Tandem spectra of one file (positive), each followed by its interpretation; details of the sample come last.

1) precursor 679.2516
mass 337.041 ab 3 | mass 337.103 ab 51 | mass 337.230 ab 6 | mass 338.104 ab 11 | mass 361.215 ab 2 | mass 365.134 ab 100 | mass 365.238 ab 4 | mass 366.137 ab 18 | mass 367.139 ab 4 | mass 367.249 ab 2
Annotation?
C38H40NaO10+; most likely C19H20O5 as [2M+Na]+. No structure assigned. Another ion of the same compound would help confirm this. RT = 5.6 min

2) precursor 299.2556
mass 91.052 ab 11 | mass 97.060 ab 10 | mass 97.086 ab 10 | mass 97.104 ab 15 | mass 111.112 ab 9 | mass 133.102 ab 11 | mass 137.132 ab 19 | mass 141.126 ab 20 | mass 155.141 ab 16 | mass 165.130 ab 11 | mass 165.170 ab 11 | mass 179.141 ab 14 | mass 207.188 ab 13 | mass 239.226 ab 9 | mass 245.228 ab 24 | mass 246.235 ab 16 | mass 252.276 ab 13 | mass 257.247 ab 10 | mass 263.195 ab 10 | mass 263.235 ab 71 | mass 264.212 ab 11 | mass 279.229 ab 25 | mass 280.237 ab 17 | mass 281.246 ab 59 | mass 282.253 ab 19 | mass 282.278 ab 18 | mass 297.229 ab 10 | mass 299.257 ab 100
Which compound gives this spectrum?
Ion formula probably C18H35O3+. RT = 5.6 min

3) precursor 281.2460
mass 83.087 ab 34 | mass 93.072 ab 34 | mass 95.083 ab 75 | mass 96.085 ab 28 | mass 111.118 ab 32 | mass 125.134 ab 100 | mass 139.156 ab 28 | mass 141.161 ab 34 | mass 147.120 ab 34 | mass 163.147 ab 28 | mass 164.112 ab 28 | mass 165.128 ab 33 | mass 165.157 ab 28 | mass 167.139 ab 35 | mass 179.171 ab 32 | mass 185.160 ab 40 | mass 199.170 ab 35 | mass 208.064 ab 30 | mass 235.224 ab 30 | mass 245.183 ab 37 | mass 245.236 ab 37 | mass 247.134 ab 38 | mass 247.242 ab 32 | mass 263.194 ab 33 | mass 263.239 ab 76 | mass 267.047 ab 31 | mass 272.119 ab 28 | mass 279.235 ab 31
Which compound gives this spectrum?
By mass alone: 111.118 C8H15+, 83.087 C6H11+. RT = 5.5 min

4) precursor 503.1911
mass 99.043 ab 7 assignment C5H7O2+ | mass 105.037 ab 11 | mass 109.101 ab 8 assignment C8H13+ | mass 149.058 ab 100 assignment C9H9O2+ | mass 150.069 ab 6 | mass 193.082 ab 29 | mass 194.073 ab 8 | mass 224.106 ab 7 | mass 233.073 ab 7 | mass 261.105 ab 11 | mass 267.156 ab 5 assignment C15H23O4+ | mass 280.126 ab 6 | mass 293.100 ab 31 assignment C15H17O6+ | mass 299.222 ab 5 | mass 310.209 ab 5 | mass 311.121 ab 6 | mass 311.197 ab 6 | mass 318.173 ab 5 | mass 325.208 ab 5 | mass 337.126 ab 28 | mass 338.076 ab 6 | mass 338.135 ab 5 | mass 343.228 ab 5 | mass 385.231 ab 5 | mass 485.327 ab 11 | mass 501.203 ab 7 | mass 501.299 ab 10 | mass 503.193 ab 6 assignment precursor
Identity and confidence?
C26H31O10+; most likely C26H30O10 as [M+H]+. No structure assigned. This scan alone may not settle the call. RT = 5.6 min.
Possible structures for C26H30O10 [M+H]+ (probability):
O=C(CCC(=O)OCCOCCOC(=O)c1ccccc1)OCCOCCOC(=O)c1ccccc1 (in silico): 0.20
not listed: 0.80

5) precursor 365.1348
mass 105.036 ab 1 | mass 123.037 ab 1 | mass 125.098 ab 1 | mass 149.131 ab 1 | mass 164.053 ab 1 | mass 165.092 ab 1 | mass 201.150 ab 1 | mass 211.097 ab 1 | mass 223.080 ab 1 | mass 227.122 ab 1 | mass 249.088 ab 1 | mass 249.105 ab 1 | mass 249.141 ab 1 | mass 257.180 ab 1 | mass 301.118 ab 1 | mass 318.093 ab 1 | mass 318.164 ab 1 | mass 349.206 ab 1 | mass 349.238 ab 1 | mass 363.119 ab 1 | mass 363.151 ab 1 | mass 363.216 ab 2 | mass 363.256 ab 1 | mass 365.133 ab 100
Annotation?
The ion is C20H22NaO5+. Another ion of the same compound would help confirm this. RT = 5.4 min

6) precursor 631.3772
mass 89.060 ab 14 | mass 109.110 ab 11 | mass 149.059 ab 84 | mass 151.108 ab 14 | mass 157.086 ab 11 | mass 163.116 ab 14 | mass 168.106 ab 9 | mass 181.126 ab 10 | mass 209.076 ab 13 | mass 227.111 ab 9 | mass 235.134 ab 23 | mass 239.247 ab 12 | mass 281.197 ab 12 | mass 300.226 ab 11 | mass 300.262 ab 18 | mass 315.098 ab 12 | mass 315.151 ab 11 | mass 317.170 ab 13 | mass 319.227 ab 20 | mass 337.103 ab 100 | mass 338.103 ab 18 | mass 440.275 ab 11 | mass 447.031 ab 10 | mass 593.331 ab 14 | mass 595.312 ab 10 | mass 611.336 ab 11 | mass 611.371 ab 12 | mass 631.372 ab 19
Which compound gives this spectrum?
Precursor loses HF to 611.371. By mass alone: 89.060 C4H9O2+. RT = 5.5 min

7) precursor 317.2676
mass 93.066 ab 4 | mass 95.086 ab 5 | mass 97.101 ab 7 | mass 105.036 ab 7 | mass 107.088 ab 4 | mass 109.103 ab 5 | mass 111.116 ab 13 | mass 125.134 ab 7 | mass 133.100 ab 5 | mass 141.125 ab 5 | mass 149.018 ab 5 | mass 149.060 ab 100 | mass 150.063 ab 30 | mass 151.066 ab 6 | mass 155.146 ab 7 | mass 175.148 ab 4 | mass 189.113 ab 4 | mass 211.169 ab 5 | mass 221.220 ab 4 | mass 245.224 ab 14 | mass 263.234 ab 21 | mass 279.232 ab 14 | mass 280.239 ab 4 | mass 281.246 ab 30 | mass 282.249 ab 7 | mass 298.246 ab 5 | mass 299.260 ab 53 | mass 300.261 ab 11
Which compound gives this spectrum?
C18H37O4+; most likely C18H36O4 as [M+H]+. No structure assigned. RT = 5.6 min

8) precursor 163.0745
mass 105.034 ab 27 assignment C7H5O+ (C3H6O lost) | mass 106.036 ab 14 | mass 107.070 ab 4 | mass 122.090 ab 2 | mass 163.075 ab 100 assignment precursor
What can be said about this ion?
Ion formula probably C10H11O2+. May be an in-source fragment. RT = 5.4 min

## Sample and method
Organism: Homo sapiens
MS platform: maXis
Preparation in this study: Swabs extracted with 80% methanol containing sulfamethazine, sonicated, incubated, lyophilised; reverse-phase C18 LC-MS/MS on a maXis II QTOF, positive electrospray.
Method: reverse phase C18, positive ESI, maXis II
Treatment: decomposition of donor body outdoors
Clinical group: deceased
Extract: 80% methanol
Material: skin swab
Data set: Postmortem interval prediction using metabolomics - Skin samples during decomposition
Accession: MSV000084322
